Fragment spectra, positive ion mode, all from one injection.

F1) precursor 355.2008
m 4-15% | 106.066 [C7H8N+],132.044 [C8H6NO+],144.081 [C10H10N+],160.076 [C10H10NO+],231.089 [C13H13NO3+•],238.123 [C16H16NO+],268.096 [C16H14NO3+],277.133 [C18H17N2O+],277.170 [C19H21N2+],279.149 [C18H19N2O+],323.174,338.161
s 15-50% | 172.075 [C11H10NO+],265.133 [C17H17N2O+],305.165 [C20H21N2O+],337.155,355.201 [C21H27N2O3+ (precursor)]
vs above 50% of base peak | 121.089 [C8H11N+•]
Result: Tentative composition C21H27N2O3+. Eluted at 1.8 min.

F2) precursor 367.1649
w below 4% | 110.097 [C7H12N+],122.097 [C8H12N+],170.060 [C11H8NO+],180.101,226.049,230.081 [C13H12NO3+],254.082 [C15H12NO3+],258.075,260.092 [C14H14NO4+],308.128 [C19H18NO3+],322.144 [C20H20NO3+]
m 4-15% | 198.055 [C12H8NO2+],216.066 [C12H10NO3+],268.097 [C16H14NO3+],290.116,307.143 [C19H19N2O2+]
s 15-50% | 339.170 [C20H23N2O3+]
vs above 50% of base peak | 367.165 [C21H23N2O4+ (precursor)]
Result: Tentative composition C21H23N2O4+. Eluted at 1.6 min.

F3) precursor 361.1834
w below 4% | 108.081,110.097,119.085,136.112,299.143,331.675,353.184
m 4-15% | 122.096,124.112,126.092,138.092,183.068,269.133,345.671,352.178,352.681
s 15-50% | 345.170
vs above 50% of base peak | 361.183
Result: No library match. Formula: undetermined. Fragments with one fitting formula: 136.112 C9H14N+, 124.112 C8H14N+, 122.096 C8H12N+, 119.085 C9H11+, 110.097 C7H12N+, 108.081 C7H10N+. Eluted at 1.8 min.

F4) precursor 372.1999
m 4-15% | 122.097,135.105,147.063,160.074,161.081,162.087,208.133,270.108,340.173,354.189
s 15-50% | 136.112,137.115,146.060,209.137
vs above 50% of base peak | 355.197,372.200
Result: Composition C21H27N2O4+; not identified further. What was isolated is the M+1 isotope of that ion. Eluted at 1.8 min.

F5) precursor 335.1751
w below 4% | 169.076 [C11H9N2+],182.096 [C13H12N+]
m 4-15% | 108.081 [C7H10N+],226.086 [C14H12NO2+],238.086 [C15H12NO2+],275.154 [C19H19N2+]
s 15-50% | 110.097 [C7H12N+],194.060 [C13H8NO+],247.123 [C17H15N2+]
vs above 50% of base peak | 303.149 [C20H19N2O+],335.175 [C21H23N2O2+ (precursor)]
Result: C21H23N2O2+; most likely C21H22N2O2 as [M+H]+. No structure assigned. Eluted at 1.6 min.

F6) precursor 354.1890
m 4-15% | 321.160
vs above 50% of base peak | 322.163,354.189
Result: Tentative composition C21H25N2O3+. What was isolated is the M+1 isotope of that ion. Eluted at 1.7 min.

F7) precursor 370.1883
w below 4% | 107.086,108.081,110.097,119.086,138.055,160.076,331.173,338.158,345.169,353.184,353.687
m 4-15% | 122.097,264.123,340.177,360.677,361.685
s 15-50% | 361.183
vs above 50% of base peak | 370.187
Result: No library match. Formula: undetermined. Mass differences fit CH2O to 340.177. Fragments with one fitting formula: 122.097 C8H12N+, 119.086 C9H11+, 108.081 C7H10N+, 107.086 C8H11+. Eluted at 1.7 min.

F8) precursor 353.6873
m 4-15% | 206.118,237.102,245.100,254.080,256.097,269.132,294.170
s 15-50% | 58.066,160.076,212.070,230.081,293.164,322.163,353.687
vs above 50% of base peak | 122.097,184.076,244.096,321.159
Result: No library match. Formula: undetermined. Fragments with one fitting formula: 122.097 C8H12N+, 58.066 C3H8N+. Eluted at 1.6 min.

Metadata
Species: Tabernaemontana bovina
Acquired on: Q Exactive
Extract: ethyl acetate (100%)
Method: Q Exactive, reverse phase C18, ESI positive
Material: leaves
Dataset: sdiv ecometabolomics toydataset
